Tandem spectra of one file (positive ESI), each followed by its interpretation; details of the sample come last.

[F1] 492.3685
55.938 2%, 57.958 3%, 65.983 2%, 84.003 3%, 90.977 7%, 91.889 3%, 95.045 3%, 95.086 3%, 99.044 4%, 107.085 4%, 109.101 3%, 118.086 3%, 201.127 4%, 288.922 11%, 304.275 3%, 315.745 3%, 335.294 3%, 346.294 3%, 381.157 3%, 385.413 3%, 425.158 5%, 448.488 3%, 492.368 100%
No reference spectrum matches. Formula: undetermined. Fragments with one fitting formula: 118.086 C5H12NO2+, 109.101 C8H13+, 107.085 C8H11+, 99.044 C5H7O2+, 95.086 C7H11+. RT = 4.3 min

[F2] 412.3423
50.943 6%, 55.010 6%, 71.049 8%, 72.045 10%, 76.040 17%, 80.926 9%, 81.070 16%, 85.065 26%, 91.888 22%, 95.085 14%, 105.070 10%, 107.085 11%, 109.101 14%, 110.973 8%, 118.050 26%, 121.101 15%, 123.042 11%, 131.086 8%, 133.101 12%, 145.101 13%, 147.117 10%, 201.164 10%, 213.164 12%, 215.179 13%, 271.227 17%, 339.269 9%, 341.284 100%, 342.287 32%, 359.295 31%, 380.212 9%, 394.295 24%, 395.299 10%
Ion formula probably C24H46NO4+. Class: Steroids and steroid derivatives. (p = 0.74). RT = 4.4 min.
Fragment ions: 359.295: C24H39O2+ (2 H2O + NH3 lost) | 341.284: C24H37O+ (H9NO3 lost) | 271.227: C16H31O3+ (C8H15NO lost) | 215.179: C16H23+ (C8H23NO4 lost) | 213.164: C16H21+ (C8H25NO4 lost) | 201.164: C15H21+ | 147.117: C11H15+ | 145.101: C11H13+ | 133.101: C10H13+ | 131.086: C10H11+ | 121.101: C9H13+ | 109.101: C8H13+ | 107.085: C8H11+ | 105.070: C8H9+ | 95.085: C7H11+ | 85.065: C5H9O+ | 81.070: C6H9+ | 71.049: C4H7O+

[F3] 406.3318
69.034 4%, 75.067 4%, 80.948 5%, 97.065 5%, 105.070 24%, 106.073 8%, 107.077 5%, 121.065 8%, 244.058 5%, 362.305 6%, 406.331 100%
C25H44NO3+; most likely C25H43NO3 as [M+H]+. No structure assigned. (p = 0.74). RT = 4.4 min.
Chance of each structure for C25H43NO3 [M+H]+: 0.43 Minaxolone, CCOC1CC2(C)C(CCC3C4CCC(C(C)=O)C4(C)CC(N(C)C)C32)CC1O | 0.57 none of these
Fragment ions: 406.331: precursor | 362.305: C23H40NO2+ (C2H4O lost) | 121.065: C8H9O+ | 105.070: C8H9+ | 97.065: C6H9O+ | 69.034: C4H5O+

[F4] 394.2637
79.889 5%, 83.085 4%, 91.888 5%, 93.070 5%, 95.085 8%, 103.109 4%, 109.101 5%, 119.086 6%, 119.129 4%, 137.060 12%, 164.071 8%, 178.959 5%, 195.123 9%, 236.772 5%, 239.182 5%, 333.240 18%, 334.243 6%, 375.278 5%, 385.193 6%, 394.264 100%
C21H38NaO5+; most likely C21H38O5 as [M+Na]+. No structure assigned. What was isolated is the M+1 isotope of that ion. (p = 0.73). RT = 4.5 min

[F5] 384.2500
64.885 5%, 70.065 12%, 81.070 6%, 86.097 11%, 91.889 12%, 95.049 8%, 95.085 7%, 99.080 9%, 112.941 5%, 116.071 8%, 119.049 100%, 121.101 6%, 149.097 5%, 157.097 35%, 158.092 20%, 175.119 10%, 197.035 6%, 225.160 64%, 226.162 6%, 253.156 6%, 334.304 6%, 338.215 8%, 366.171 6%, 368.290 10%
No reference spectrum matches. Formula: undetermined. Fragments with one fitting formula: 158.092 C6H12N3O2+, 157.097 C7H13N2O2+, 121.101 C9H13+, 116.071 C5H10NO2+, 99.080 C6H11O+, 95.085 C7H11+, 95.049 C6H7O+, 86.097 C5H12N+, 81.070 C6H9+, 70.065 C4H8N+. RT = 4.5 min

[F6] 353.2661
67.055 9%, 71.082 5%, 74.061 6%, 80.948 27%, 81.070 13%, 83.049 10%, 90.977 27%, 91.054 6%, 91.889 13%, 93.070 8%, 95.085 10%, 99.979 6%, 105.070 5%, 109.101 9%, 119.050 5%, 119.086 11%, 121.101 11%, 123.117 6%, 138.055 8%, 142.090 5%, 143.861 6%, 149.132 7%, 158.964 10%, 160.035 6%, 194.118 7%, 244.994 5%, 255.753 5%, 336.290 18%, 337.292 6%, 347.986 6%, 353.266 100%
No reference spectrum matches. Formula: undetermined. Fragments with one fitting formula: 138.055 C7H8NO2+, 123.117 C9H15+, 121.101 C9H13+, 119.086 C9H11+, 109.101 C8H13+, 105.070 C8H9+, 95.085 C7H11+, 93.070 C7H9+, 91.054 C7H7+, 83.049 C5H7O+, 81.070 C6H9+, 74.061 C3H8NO+, 67.055 C5H7+. Commonly read as 91.054 (benzyl or tropylium), though other structures fit. RT = 4.5 min

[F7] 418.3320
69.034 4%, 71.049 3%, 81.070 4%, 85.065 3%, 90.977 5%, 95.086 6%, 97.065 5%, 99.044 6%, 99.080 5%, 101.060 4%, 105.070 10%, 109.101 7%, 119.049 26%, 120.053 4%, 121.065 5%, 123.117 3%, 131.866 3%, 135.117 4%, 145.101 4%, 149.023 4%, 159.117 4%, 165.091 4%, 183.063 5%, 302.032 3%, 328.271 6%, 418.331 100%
Ion formula probably C26H44NO3+. (p = 0.87). RT = 4.6 min.
Fragment ions: 418.331: precursor | 165.091: C10H13O2+ | 159.117: C12H15+ | 149.023: C8H5O3+ | 145.101: C11H13+ | 135.117: C10H15+ | 123.117: C9H15+ | 121.065: C8H9O+ | 119.049: C8H7O+ | 109.101: C8H13+ | 105.070: C8H9+ | 101.060: C5H9O2+ | 99.080: C6H11O+ | 99.044: C5H7O2+ | 97.065: C6H9O+ | 95.086: C7H11+ | 85.065: C5H9O+ | 81.070: C6H9+ | 71.049: C4H7O+ | 69.034: C4H5O+

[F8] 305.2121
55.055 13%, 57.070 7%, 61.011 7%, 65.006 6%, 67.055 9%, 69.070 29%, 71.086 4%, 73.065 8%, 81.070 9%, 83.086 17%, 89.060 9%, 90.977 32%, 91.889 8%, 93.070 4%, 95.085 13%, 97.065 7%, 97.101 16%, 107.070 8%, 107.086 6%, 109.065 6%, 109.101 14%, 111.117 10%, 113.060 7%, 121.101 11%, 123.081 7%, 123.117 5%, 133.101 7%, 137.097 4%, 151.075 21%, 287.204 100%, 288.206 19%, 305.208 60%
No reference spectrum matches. Formula: undetermined. Fragments with one fitting formula: 133.101 C10H13+, 123.081 C8H11O+, 121.101 C9H13+, 113.060 C6H9O2+, 111.117 C8H15+, 109.101 C8H13+, 109.065 C7H9O+, 107.086 C8H11+, 107.070 C4H11O3+, 97.101 C7H13+, 97.065 C6H9O+, 95.085 C7H11+, 89.060 C4H9O2+, 83.086 C6H11+, 81.070 C6H9+, 73.065 C4H9O+, 69.070 C5H9+, 67.055 C5H7+, 57.070 C4H9+, 55.055 C4H7+. RT = 4.6 min

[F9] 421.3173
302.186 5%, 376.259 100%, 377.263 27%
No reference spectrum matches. Ranked ion formulas (unconfirmed): C23H41N4O3+ (60% of fragment height). Losses from the precursor: C2H7N to 376.259. RT = 4.7 min

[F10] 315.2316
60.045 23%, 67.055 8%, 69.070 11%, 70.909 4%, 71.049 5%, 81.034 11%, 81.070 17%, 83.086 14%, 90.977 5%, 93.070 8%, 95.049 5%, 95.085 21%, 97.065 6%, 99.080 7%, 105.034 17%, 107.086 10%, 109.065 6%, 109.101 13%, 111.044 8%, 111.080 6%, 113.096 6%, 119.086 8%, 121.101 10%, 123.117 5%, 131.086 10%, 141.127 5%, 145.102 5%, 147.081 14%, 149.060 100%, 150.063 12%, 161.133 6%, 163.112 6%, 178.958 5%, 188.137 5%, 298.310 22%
C21H31O2+; most likely C21H30O2 as [M+H]+. No structure assigned. (p = 0.72). RT = 5.0 min.
Fragment ions: 163.112: C11H15O+ (C10H16O lost) | 161.133: C12H17+ (C9H14O2 lost) | 149.060: C9H9O2+ (C12H22 lost) | 147.081: C10H11O+ (C11H20O lost) | 145.102: C11H13+ (C10H18O2 lost) | 141.127: C9H17O+ (C12H14O lost) | 131.086: C10H11+ (C11H20O2 lost) | 123.117: C9H15+ (C12H16O2 lost) | 121.101: C9H13+ (C12H18O2 lost) | 119.086: C9H11+ (C12H20O2 lost) | 113.096: C7H13O+ | 111.080: C7H11O+ | 111.044: C6H7O2+ | 109.101: C8H13+ | 109.065: C7H9O+ | 107.086: C8H11+ | 105.034: C7H5O+ | 99.080: C6H11O+ | 97.065: C6H9O+ | 95.085: C7H11+ | 95.049: C6H7O+ | 93.070: C7H9+ | 83.086: C6H11+ | 81.070: C6H9+ | 81.034: C5H5O+ | 71.049: C4H7O+ | 69.070: C5H9+ | 67.055: C5H7+

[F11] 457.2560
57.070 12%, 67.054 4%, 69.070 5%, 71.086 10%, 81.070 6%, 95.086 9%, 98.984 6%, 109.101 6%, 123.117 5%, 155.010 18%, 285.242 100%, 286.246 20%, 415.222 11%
Tentatively the lipid LPG 14:0 (C20H41O9P, [M+H]+). (p = 0.57). RT = 5.1 min.
Fragment ions: 285.242: C17H33O3+ (C3H9O6P lost) | 155.010: C3H8O5P+ | 123.117: C9H15+ | 109.101: C8H13+ | 98.984: H4O4P+ | 95.086: C7H11+ | 81.070: C6H9+ | 71.086: C5H11+ | 69.070: C5H9+ | 67.054: C5H7+ | 57.070: C4H9+

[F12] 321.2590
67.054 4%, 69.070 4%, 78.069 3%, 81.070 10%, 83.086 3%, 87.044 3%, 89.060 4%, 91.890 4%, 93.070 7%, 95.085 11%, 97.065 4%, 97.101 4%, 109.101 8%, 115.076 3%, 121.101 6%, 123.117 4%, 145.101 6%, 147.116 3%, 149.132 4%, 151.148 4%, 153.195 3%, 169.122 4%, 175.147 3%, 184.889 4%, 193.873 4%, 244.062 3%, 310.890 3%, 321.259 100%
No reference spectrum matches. Formula: undetermined. Fragments with one fitting formula: 151.148 C11H19+, 149.132 C11H17+, 147.116 C11H15+, 145.101 C11H13+, 123.117 C9H15+, 121.101 C9H13+, 115.076 C6H11O2+, 109.101 C8H13+, 97.101 C7H13+, 97.065 C6H9O+, 95.085 C7H11+, 93.070 C7H9+, 89.060 C4H9O2+, 87.044 C4H7O2+, 83.086 C6H11+, 81.070 C6H9+, 69.070 C5H9+, 67.054 C5H7+. Commonly read as 89.060 (polyethylene glycol unit), though other structures fit. RT = 5.3 min

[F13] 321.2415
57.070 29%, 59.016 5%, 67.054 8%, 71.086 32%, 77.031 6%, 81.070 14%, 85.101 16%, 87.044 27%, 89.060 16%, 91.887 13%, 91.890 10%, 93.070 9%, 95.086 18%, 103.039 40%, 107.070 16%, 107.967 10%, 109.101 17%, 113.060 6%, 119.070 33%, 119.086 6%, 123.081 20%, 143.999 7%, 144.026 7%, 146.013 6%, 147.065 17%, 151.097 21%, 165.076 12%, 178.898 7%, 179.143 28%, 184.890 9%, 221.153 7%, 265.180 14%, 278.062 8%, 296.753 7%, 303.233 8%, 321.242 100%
C20H33O3+; most likely C20H32O3 as [M+H]+. No structure assigned. (p = 0.85). RT = 5.5 min.
Fragment ions: 321.242: precursor | 303.233: C20H31O2+ (H2O lost) | 265.180: C16H25O3+ (C4H8 lost) | 221.153: C14H21O2+ (C6H12O lost) | 179.143: C12H19O+ (C8H14O2 lost) | 123.081: C8H11O+ (C12H22O2 lost) | 119.086: C9H11+ | 119.070: C5H11O3+ | 113.060: C6H9O2+ | 109.101: C8H13+ | 107.070: C4H11O3+ | 103.039: C4H7O3+ | 95.086: C7H11+ | 93.070: C7H9+ | 87.044: C4H7O2+ | 85.101: C6H13+ | 81.070: C6H9+ | 71.086: C5H11+ | 67.054: C5H7+ | 57.070: C4H9+

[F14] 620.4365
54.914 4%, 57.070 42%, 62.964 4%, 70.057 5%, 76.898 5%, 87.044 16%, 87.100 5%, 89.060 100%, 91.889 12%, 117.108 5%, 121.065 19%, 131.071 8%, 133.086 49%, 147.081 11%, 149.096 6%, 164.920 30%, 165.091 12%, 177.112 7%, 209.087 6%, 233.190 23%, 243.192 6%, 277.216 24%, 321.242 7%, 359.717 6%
Tentatively CCCCCCCCc1ccc(OCCOCCOCCOCCOCCOCCOCCOCCOCCO)cc1 or a related isomer (C32H58O10, [M+NH4]+). (p = 0.52). RT = 5.5 min.
Chance of each structure for C32H58O10 [M+NH4]+: 0.30 Igepal CA, CC(C)(C)CC(C)(C)c1ccc(OCCOCCOCCOCCOCCOCCOCCOCCOCCO)cc1 | 0.28 CCCCCCCCc1ccc(OCCOCCOCCOCCOCCOCCOCCOCCOCCO)cc1 | 0.42 none of these
Fragment ions: 321.242: C20H33O3+ | 277.216: C18H29O2+ | 233.190: C16H25O+ | 177.112: C8H17O4+ | 165.091: C10H13O2+ | 149.096: C10H13O+ | 147.081: C10H11O+ | 133.086: C6H13O3+ | 131.071: C6H11O3+ | 121.065: C8H9O+ | 89.060: C4H9O2+ | 87.044: C4H7O2+ | 57.070: C4H9+

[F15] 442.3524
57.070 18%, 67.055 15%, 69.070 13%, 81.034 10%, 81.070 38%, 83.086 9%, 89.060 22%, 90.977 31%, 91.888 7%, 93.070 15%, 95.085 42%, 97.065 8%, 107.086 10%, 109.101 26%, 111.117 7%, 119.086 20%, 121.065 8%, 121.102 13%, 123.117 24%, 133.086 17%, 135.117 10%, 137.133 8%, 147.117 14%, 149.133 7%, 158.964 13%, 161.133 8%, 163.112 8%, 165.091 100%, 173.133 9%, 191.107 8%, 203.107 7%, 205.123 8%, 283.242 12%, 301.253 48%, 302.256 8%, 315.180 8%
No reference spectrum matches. Ranked ion formulas (unconfirmed): C25H48NO5+ (79% of fragment height). If C25H48NO5+: peaks explained: 205.123 C13H17O2+, 203.107 C13H15O2+, 191.107 C12H15O2+, 173.133 C13H17+, 165.091 C10H13O2+, 163.112 C11H15O+, 161.133 C12H17+, 149.133 C11H17+, 147.117 C11H15+, 137.133 C10H17+, 135.117 C10H15+, 123.117 C9H15+, 121.102 C9H13+, 121.065 C8H9O+, 119.086 C9H11+, 111.117 C8H15+, 109.101 C8H13+, 107.086 C8H11+, 97.065 C6H9O+, 95.085 C7H11+, 93.070 C7H9+, 83.086 C6H11+, 81.070 C6H9+, 81.034 C5H5O+, 69.070 C5H9+, 67.055 C5H7+, 57.070 C4H9+. RT = 5.5 min

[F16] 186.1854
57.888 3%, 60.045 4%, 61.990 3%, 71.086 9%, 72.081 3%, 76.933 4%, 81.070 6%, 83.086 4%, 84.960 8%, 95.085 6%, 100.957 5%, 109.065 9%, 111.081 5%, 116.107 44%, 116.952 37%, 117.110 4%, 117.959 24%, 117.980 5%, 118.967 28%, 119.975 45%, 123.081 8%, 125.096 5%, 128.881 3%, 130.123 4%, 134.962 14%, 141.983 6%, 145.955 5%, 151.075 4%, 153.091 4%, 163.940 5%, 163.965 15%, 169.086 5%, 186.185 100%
C11H24NO+; most likely C11H23NO as [M+H]+. No structure assigned. Much of the strong signal is not assigned to this ion. RT = 5.6 min

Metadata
Source: Homo sapiens
Mass spectrometer: Q Exactive
Clinical group: schizophrenia
Material: stool
Method: positive mode, Q Exactive
Title: Schizophrenia and aging study
